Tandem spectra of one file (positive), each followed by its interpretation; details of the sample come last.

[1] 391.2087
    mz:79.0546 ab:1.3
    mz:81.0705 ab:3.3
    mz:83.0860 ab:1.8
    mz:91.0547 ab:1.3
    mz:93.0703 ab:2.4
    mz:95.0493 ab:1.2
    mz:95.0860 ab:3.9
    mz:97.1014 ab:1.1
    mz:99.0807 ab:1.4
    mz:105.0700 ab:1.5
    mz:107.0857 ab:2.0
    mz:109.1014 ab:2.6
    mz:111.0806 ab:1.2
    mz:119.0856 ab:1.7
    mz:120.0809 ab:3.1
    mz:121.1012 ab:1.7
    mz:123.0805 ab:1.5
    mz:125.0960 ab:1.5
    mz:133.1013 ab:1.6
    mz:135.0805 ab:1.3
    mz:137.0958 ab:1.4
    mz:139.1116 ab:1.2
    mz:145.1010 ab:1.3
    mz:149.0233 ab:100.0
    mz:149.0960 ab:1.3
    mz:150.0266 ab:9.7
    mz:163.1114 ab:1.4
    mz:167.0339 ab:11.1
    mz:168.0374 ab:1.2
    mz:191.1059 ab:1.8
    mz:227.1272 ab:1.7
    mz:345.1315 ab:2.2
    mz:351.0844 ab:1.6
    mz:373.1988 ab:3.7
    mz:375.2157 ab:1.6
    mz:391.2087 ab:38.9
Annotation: Best ion formula, uncertain: C20H32NaO6+. A better scan would help confirm this. RT = 3.7 min

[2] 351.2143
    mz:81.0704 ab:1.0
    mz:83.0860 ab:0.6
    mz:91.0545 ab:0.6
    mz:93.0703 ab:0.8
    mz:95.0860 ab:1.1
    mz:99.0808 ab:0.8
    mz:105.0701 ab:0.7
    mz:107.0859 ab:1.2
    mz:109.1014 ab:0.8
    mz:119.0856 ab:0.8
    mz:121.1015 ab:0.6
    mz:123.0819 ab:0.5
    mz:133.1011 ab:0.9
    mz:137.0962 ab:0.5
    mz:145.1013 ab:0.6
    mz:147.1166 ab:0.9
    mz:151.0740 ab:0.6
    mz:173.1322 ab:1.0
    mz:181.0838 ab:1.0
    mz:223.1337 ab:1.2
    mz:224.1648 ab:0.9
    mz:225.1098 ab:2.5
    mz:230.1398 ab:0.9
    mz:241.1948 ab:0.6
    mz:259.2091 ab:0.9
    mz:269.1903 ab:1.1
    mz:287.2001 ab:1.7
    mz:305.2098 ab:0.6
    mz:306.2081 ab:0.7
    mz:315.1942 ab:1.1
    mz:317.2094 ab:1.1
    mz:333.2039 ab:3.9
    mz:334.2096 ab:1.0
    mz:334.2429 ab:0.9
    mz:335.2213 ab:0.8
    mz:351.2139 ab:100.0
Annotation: Best ion formula, uncertain: C18H32NaO5+. RT = 3.7 min

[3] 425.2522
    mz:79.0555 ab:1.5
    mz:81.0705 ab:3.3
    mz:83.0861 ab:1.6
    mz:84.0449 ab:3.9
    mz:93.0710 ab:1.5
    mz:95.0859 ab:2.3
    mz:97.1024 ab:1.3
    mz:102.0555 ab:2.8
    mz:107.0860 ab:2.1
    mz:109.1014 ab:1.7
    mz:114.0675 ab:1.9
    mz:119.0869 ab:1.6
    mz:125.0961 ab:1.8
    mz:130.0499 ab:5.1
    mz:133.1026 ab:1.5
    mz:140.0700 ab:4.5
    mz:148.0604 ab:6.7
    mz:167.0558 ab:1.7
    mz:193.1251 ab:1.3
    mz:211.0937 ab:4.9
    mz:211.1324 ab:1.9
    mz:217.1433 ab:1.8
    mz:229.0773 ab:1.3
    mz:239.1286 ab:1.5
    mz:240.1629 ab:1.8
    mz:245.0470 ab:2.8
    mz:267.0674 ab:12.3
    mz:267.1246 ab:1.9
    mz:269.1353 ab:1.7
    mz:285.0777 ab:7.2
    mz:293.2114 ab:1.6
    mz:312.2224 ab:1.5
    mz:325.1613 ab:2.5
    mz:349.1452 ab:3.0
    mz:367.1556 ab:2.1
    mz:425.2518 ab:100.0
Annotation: Mass differences fit C5H8O4 to 293.2114. Small ions: 130.0499 C5H8NO3+, 84.0449 C4H6NO+, 81.0705 C6H9+. Possible markers: 84.0449 (glutamate or glutamine fragment). RT = 3.7 min

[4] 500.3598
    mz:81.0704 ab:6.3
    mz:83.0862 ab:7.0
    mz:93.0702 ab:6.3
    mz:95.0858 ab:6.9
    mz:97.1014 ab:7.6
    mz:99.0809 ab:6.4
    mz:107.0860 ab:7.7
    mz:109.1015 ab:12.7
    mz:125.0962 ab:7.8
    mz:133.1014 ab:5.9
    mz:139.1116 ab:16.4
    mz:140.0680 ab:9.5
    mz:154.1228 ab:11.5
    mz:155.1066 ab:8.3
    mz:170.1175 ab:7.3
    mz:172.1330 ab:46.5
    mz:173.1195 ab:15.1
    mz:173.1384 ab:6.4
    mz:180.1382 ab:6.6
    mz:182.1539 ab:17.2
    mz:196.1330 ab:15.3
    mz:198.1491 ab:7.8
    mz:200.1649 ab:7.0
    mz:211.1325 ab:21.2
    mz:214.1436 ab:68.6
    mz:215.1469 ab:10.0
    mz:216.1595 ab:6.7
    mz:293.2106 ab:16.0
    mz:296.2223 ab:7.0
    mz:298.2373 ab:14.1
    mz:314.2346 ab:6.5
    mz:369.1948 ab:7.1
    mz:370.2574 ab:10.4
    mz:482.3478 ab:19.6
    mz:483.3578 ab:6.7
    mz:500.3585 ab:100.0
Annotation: Best ion formula, uncertain: C27H50NO7+. RT = 3.8 min

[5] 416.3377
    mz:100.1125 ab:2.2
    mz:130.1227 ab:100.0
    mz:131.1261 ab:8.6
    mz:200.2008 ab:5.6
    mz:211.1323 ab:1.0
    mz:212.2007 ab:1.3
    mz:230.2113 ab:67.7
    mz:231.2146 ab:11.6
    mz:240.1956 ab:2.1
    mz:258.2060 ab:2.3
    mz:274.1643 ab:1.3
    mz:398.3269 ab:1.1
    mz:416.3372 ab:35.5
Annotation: Tentative formulas, best first: C23H46NO5+ 0.87. The first would be C23H45NO5 as [M+H]+. Small ions: 130.1227 C7H16NO+. RT = 3.8 min

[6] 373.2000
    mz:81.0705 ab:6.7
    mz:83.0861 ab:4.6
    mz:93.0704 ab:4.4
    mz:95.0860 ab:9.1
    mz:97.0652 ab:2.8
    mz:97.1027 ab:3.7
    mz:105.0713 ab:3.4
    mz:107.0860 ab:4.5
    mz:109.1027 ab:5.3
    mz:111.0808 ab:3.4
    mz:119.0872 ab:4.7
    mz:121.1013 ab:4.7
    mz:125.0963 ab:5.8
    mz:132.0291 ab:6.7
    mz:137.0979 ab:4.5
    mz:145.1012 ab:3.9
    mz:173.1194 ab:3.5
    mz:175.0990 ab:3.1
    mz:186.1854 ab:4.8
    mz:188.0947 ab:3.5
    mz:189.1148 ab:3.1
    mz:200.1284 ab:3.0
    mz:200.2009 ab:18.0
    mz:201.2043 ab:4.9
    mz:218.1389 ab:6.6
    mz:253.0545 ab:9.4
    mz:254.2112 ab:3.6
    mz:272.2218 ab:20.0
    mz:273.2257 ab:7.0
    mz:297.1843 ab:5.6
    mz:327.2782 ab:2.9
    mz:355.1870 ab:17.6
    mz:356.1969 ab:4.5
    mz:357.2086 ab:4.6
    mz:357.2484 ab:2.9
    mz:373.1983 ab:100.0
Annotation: Best ion formula, uncertain: C20H30NaO5+. A better scan would help confirm this. RT = 3.8 min

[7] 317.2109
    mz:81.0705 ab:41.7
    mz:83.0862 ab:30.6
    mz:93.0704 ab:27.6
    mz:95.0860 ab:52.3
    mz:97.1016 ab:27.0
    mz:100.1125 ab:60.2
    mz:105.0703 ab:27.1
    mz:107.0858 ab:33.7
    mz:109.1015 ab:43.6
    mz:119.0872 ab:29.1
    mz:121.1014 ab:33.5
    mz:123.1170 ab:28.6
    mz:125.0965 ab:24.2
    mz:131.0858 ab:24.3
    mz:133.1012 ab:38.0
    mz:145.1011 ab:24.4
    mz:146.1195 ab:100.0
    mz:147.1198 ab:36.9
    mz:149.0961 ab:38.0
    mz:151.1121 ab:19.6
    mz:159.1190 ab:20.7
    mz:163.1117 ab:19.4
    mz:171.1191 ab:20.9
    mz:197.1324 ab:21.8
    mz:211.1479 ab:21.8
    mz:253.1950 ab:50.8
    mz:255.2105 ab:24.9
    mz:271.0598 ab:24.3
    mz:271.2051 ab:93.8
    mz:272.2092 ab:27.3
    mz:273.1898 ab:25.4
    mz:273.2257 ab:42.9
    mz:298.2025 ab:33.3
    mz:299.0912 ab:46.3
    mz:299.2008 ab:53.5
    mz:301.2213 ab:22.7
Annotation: Mass differences fit H2O to 299.2008, CH2O2 to 271.2051, CH2O2 + H2O to 253.1950. Small ions: 109.1015 C8H13+, 100.1125 C6H14N+, 95.0860 C7H11+. RT = 3.8 min

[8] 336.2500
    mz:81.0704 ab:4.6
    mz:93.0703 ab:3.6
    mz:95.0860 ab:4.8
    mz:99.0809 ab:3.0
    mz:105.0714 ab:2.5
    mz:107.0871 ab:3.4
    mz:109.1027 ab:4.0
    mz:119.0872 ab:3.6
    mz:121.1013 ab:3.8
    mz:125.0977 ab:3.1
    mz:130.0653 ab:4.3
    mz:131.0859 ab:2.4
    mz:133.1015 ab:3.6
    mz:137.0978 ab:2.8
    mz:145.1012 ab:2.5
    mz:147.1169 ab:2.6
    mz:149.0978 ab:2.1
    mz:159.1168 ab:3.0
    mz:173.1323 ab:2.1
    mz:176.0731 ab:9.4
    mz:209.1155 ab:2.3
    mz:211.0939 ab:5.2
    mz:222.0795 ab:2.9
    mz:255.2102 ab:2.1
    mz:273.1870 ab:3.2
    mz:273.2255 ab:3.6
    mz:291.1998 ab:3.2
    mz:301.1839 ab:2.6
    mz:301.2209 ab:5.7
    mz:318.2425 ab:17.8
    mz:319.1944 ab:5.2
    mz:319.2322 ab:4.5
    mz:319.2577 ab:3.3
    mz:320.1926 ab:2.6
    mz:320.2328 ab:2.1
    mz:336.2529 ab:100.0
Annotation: Best ion formula, uncertain: C18H35NNaO3+. Another ion of the same compound would help confirm this. RT = 3.8 min

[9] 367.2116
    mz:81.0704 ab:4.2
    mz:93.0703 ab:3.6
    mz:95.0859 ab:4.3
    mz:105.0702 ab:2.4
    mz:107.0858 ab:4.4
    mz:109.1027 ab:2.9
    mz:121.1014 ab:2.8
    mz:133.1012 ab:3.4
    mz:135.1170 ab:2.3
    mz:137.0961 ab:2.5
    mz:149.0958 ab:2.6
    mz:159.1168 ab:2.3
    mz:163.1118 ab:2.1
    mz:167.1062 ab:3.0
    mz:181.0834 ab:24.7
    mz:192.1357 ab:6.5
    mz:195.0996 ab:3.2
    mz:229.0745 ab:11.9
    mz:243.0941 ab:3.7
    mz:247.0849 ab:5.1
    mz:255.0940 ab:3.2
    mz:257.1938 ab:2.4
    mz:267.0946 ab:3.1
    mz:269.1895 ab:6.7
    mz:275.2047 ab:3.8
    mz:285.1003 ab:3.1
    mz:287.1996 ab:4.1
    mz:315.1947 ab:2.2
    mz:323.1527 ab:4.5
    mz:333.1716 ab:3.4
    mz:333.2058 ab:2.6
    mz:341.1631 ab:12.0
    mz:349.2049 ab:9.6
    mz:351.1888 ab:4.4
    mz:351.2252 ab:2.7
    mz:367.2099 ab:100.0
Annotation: Best ion formula, uncertain: C20H31O6+. RT = 3.8 min

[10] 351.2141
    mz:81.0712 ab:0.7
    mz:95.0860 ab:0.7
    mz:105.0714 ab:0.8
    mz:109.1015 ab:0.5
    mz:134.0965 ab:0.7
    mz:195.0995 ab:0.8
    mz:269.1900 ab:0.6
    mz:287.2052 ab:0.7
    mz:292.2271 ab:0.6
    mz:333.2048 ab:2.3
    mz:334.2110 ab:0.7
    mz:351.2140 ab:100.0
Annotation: Best ion formula, uncertain: C18H32NaO5+. RT = 3.8 min

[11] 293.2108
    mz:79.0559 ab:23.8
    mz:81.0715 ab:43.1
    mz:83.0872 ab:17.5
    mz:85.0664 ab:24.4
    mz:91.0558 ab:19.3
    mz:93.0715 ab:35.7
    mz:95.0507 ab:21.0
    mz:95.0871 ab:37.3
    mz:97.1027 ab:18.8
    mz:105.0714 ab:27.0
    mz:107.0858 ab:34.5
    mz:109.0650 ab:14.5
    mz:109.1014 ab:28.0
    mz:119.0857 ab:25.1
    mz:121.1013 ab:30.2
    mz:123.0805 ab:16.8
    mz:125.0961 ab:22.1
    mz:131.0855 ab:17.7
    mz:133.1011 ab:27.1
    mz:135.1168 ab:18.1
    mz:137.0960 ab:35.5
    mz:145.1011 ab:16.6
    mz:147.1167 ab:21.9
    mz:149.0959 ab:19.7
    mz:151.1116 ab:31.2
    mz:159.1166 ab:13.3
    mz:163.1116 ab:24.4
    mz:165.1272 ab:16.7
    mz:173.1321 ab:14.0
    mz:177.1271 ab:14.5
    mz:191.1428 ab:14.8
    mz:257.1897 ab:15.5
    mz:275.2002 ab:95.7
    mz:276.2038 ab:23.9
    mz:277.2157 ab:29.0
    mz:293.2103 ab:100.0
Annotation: C18H29O3+; most likely C18H28O3 as [M+H]+. No structure assigned. Class: Fatty Acyls. RT = 3.9 min

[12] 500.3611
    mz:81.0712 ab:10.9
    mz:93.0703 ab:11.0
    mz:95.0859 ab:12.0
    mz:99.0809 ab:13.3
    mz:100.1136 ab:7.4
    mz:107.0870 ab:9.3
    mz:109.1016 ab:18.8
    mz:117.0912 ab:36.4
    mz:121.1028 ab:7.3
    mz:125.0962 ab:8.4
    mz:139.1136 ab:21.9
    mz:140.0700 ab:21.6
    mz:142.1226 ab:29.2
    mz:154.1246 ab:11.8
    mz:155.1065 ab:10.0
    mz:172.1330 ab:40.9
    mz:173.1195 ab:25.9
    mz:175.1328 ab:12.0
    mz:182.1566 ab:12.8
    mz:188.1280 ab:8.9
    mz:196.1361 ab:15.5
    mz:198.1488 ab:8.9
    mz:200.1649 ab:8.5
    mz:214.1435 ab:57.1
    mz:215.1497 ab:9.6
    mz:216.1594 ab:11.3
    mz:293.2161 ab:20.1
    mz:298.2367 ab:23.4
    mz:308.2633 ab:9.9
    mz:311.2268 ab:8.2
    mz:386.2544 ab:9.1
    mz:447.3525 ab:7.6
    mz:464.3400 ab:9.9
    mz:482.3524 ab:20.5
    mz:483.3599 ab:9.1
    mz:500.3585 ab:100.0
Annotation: Mass differences fit H2O to 482.3524, 2 H2O to 464.3400. Small ions: 142.1226 C8H16NO+, 117.0912 C6H13O2+, 109.1016 C8H13+. RT = 3.9 min

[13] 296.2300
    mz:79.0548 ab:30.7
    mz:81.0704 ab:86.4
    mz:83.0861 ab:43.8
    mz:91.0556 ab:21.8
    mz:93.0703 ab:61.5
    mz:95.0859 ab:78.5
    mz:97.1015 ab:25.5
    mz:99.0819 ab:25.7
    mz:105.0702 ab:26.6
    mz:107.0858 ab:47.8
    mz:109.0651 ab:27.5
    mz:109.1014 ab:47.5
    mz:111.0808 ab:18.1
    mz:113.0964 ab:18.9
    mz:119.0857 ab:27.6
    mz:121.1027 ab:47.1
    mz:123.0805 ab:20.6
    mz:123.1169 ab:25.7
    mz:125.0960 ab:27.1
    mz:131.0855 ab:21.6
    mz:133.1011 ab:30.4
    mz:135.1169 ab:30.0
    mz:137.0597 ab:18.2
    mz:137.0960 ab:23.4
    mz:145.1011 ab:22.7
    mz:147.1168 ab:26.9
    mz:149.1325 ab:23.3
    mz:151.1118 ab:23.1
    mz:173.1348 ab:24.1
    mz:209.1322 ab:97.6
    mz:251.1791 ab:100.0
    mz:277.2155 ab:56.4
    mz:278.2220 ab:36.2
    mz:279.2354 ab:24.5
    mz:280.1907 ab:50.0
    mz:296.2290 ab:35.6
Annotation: Best ion formula, uncertain: C18H31O3+. Class: Fatty Acyls. The selected precursor is its M+1 isotope peak. RT = 3.9 min

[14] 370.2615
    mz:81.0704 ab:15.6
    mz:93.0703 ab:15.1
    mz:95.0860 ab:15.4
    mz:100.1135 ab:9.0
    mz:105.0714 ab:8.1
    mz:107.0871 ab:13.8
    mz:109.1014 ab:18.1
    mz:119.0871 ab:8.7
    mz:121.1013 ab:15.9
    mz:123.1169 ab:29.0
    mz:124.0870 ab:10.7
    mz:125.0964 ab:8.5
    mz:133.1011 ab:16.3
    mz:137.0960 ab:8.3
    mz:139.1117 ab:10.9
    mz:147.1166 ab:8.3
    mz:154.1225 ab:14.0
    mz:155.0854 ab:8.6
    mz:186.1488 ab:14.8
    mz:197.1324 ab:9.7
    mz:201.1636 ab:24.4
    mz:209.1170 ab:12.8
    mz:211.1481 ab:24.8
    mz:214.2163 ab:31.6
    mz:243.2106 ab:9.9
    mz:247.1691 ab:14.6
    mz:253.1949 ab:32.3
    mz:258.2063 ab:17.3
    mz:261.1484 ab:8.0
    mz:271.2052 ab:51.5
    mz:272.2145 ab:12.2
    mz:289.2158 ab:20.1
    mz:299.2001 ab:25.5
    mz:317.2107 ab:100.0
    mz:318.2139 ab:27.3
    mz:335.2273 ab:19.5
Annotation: Small ions: 123.1169 C9H15+, 109.1014 C8H13+, 81.0704 C6H9+. RT = 3.9 min

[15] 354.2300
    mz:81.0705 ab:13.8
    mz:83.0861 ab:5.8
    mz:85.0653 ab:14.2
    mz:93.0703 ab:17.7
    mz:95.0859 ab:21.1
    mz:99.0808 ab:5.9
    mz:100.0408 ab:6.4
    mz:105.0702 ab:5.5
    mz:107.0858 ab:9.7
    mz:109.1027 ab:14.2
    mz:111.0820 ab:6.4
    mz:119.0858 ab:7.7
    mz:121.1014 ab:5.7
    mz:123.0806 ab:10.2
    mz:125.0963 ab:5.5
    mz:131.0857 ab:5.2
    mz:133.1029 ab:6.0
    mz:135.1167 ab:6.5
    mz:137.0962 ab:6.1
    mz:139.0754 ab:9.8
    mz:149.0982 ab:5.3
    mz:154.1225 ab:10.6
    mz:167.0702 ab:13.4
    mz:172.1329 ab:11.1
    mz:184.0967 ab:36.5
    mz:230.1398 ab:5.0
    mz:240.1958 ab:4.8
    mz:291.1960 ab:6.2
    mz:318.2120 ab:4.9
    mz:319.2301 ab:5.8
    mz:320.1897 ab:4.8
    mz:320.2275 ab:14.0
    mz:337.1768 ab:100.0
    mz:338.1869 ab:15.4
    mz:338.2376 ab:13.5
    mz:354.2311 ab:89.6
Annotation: Small ions: 95.0859 C7H11+, 93.0703 C7H9+, 85.0653 C5H9O+. RT = 3.9 min

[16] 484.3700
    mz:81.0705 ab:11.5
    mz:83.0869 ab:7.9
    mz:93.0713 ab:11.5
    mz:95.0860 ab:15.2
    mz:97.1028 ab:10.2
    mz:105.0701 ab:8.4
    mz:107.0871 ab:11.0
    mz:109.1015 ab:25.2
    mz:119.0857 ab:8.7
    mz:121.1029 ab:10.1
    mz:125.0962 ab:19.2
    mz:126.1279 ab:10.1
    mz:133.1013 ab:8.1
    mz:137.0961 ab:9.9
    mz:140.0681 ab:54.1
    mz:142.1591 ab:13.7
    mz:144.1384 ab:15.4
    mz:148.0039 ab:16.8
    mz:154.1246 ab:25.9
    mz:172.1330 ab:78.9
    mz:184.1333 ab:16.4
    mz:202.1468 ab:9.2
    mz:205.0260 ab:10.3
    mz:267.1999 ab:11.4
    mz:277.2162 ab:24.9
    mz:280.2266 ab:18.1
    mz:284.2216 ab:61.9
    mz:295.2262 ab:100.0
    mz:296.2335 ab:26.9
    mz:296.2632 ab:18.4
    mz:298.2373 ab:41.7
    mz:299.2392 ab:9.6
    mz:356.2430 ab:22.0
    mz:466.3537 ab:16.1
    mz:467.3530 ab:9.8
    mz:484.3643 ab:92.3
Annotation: Small ions: 144.1384 C8H18NO+, 125.0962 C8H13O+, 109.1015 C8H13+. RT = 3.9 min

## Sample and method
Organism listed for the study: Homo sapiens
MS platform: Q Exactive
Preparation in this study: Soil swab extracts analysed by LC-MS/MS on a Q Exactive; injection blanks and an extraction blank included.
Time: 16 days since placement
Setting: pine forest
Material: soil beneath corpse left hip
Health: post rupture
Treatment: corpse decomposition
Data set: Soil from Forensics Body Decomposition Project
